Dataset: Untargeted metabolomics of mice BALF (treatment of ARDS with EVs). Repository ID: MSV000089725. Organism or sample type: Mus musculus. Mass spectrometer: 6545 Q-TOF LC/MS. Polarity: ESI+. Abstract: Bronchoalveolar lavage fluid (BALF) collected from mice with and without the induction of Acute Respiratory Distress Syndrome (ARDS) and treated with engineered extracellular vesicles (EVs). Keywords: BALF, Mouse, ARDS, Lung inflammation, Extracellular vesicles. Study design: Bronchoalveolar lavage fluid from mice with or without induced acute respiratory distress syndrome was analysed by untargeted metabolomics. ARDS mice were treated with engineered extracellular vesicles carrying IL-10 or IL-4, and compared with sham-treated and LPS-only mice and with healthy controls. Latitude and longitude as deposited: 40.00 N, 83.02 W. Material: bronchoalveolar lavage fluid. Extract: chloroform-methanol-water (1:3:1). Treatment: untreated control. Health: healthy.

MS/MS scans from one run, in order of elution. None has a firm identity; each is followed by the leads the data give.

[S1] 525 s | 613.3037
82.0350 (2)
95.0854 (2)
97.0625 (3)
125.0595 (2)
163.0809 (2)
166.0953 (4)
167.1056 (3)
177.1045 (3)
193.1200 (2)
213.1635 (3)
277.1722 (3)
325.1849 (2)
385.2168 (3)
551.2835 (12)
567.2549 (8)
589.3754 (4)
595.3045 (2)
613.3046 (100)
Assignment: Not annotated.

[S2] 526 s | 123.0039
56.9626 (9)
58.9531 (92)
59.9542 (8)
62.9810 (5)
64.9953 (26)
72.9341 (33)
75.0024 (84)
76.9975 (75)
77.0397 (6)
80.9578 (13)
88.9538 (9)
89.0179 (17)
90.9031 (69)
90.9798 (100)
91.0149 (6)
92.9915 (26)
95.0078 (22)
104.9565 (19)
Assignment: Likely inorganic or metal-containing ion. A better scan would help confirm this.

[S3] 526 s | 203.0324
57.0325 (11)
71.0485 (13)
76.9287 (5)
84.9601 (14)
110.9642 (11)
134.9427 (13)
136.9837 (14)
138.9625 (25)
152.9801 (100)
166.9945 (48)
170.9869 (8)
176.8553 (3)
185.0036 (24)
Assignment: Likely inorganic or metal-containing ion.

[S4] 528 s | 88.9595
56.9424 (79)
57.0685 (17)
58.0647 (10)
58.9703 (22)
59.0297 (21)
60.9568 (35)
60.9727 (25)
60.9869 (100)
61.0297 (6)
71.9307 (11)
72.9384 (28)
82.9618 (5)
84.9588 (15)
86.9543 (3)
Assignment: Likely inorganic or metal-containing ion.

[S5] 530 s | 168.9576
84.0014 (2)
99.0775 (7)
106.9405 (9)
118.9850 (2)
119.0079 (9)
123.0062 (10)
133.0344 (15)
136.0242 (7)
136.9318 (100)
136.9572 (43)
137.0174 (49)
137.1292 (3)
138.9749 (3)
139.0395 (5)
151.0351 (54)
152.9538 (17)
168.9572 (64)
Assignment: Likely inorganic or metal-containing ion. A better scan would help confirm this.

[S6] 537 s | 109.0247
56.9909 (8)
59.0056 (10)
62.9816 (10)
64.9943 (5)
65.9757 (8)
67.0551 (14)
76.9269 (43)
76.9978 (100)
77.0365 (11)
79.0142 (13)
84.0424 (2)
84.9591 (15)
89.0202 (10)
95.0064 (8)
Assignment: Precursor loses CH2O to 79.0142, CH4O to 76.9978, C2H6O to 62.9816.

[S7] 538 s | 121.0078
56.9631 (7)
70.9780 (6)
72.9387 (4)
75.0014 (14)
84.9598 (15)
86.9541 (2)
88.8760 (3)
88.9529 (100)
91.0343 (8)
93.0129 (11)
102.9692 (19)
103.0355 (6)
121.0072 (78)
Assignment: Likely inorganic or metal-containing ion.

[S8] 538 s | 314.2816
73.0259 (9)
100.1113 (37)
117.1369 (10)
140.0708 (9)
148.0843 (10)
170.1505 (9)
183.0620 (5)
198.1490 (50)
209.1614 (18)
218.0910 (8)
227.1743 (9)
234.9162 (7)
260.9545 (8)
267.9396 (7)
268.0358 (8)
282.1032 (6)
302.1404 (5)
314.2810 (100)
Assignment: The ion is C17H36N3O2+. A better scan would help confirm this.

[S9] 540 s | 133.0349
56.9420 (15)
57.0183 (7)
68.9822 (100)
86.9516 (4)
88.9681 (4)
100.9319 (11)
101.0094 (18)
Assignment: Probably not a sample metabolite as such: magnesium adduct ion, MgC3H9O4+.

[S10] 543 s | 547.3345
73.0669 (3)
87.0431 (8) <C4H7O2+>
89.0599 (100) <C4H9O2+>
90.0629 (2)
131.0710 (12) <C6H11O3+>
133.0860 (73) <C6H13O3+>
134.0912 (3)
135.1021 (2)
137.0607 (2)
175.0961 (5) <C8H15O4+>
177.1117 (17) <C8H17O4+>
221.1334 (2)
Assignment: [M+H]+ of C24H50O13; probably dodecaethylene glycol, OCCOCCOCCOCCOCCOCCOCCOCCOCCOCCOCCOCCO or a near isomer.
Ranked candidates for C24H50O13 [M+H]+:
dodecaethylene glycol, OCCOCCOCCOCCOCCOCCOCCOCCOCCOCCOCCOCCO (0.47)
none of these (0.53)

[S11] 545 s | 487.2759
73.0282 (87) <C3H5O2+>
73.0602 (3)
87.0449 (6) <C4H7O2+>
89.0595 (100) <C4H9O2+>
117.0505 (5)
133.0867 (42) <C6H13O3+>
157.0978 (5)
165.1279 (4) <C11H17O+>
169.0844 (2)
177.1130 (7) <C8H17O4+>
205.1081 (9) <C9H17O5+>
287.1684 (12)
354.1591 (5)
359.2249 (3)
366.1769 (4)
367.0162 (3)
459.2737 (3)
465.0733 (4)
Assignment: Ion formula probably C21H43O12+. This ion alone may not settle the call.

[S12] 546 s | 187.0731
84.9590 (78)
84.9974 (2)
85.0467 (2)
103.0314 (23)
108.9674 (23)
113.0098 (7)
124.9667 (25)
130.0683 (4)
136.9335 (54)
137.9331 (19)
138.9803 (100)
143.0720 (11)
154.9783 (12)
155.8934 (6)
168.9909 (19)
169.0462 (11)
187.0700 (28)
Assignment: Ion formula probably C10H12NaO2+. This ion alone may not settle the call. Some main peaks are unassigned, so the spectrum may be mixed.

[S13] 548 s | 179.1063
59.0495 (63) <C3H7O+>
72.9918 (14)
74.9531 (11)
84.9380 (14)
84.9600 (58)
86.9575 (16)
105.0693 (60) <C8H9+ loss of C3H6O2>
114.9685 (12)
115.0228 (13)
117.0270 (26)
119.0508 (8)
131.0193 (17)
132.9863 (11)
147.0816 (100) <C10H11O+ loss of CH4O>
160.9411 (10)
160.9702 (7)
161.0616 (9)
179.1080 (11) <C11H15O2+ (precursor)>
Assignment: Likely formula C11H14O2 ([M+H]+, ion C11H15O2+).
Ranked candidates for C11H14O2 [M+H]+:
Methyl 4-phenylbutanoate, COC(=O)CCCc1ccccc1 (0.10)
3-(1-methoxyethyl)-2,3-dihydro-1-benzofuran, COC(C)C1COc2ccccc21 (0.03)
none of these (0.87)

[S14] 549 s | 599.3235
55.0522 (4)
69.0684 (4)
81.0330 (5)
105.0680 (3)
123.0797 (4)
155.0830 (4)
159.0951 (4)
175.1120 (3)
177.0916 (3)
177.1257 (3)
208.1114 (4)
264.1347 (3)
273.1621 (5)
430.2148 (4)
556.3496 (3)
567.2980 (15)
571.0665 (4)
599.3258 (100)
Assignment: Precursor loses CH4O to 567.2980.

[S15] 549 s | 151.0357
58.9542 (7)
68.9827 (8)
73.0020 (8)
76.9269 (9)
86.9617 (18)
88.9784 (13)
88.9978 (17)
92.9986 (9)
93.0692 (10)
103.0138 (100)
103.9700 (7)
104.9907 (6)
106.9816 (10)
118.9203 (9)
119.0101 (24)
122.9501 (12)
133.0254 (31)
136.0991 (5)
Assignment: Precursor loses H2O to 133.0254, CH4O to 119.0101.

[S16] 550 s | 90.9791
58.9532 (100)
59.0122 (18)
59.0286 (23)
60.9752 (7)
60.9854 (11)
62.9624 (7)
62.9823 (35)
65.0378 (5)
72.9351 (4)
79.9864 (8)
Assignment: Likely inorganic or metal-containing ion.

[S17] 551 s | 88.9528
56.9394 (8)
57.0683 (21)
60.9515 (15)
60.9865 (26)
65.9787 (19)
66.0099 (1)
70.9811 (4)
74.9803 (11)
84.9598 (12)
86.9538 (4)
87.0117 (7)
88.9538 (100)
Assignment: Likely inorganic or metal-containing ion.

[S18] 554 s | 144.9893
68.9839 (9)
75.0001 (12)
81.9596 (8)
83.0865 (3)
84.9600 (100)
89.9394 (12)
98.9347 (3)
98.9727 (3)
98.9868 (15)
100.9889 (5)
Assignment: Likely inorganic or metal-containing ion.

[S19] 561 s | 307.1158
67.0153 (13) <C2H4NaO+>
73.0630 (13)
89.0597 (100) <C4H9O2+>
90.0640 (34)
123.0409 (23) <C5H8NaO2+>
129.0405 (14)
133.0867 (71) <C6H13O3+>
166.0880 (52)
173.0650 (17)
177.1116 (20) <C8H17O4+>
183.0779 (16) <C11H12NaO+>
193.0470 (34) <C8H10NaO4+>
209.1686 (18)
210.1116 (22)
238.9400 (15)
243.0509 (20)
287.1458 (10)
307.1173 (55) <C14H20NaO6+ (precursor)>
Assignment: Ion formula probably C14H20NaO6+.

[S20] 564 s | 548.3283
73.0281 (100) <C3H5O2+>
83.0491 (15) <C5H7O+>
89.0600 (70) <C4H9O2+>
95.0477 (9)
95.0882 (8)
99.0463 (7)
104.0419 (9)
117.0522 (13)
131.0715 (7) <C6H11O3+>
133.0871 (58) <C6H13O3+>
161.0996 (7)
177.1113 (24) <C8H17O4+>
205.1057 (26)
221.1406 (6)
312.1923 (9)
377.2087 (6)
419.6544 (10)
503.3095 (6) <C22H47O12+ loss of CH3NO>
Assignment: Likely formula C23H46O13 ([M+NH4]+, ion C23H50NO13+). Likely class: Carboxylic acids and derivatives.
Ranked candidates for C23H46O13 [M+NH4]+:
O=COCCOCCOCCOCCOCCOCCOCCOCCOCCOCCOCCO (in silico) (0.20)
none of these (0.80)

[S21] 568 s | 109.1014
55.0542 (31) <C4H7+ loss of C4H6>
59.0078 (11)
62.9822 (15)
65.0368 (19)
67.0541 (100) <C5H7+ loss of C3H6>
68.9327 (2)
69.9830 (3)
74.9316 (16)
76.9272 (14)
76.9973 (12)
79.0136 (5)
79.0537 (16) <C6H7+ loss of C2H6>
81.0700 (38) <C6H9+ loss of C2H4>
84.9592 (6)
91.0533 (16)
105.0007 (3)
109.1009 (43) <C8H13+ (precursor)>
Assignment: The ion is C8H13+. A better scan would help confirm this.

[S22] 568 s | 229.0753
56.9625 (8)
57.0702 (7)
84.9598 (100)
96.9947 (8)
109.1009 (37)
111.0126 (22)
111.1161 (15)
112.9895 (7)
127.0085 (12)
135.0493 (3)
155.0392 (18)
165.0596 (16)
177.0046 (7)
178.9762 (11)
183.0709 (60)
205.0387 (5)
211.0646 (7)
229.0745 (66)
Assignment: Probably not a sample metabolite as such: calcium adduct ion, CaC9H17O4+.

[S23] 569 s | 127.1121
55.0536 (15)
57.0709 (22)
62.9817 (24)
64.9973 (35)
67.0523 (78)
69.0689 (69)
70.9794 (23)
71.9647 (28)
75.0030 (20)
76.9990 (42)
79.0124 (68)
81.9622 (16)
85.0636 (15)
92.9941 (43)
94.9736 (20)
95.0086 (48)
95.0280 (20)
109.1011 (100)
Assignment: The ion is C8H15O+. This ion alone may not settle the call. Some main peaks are unassigned, so the spectrum may be mixed.

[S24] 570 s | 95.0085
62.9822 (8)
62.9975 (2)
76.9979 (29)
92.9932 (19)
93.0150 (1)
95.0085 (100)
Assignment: Precursor loses H2O to 76.9979, CH4O to 62.9822.

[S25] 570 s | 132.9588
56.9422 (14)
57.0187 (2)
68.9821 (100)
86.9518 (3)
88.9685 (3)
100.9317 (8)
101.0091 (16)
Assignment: Likely inorganic or metal-containing ion.
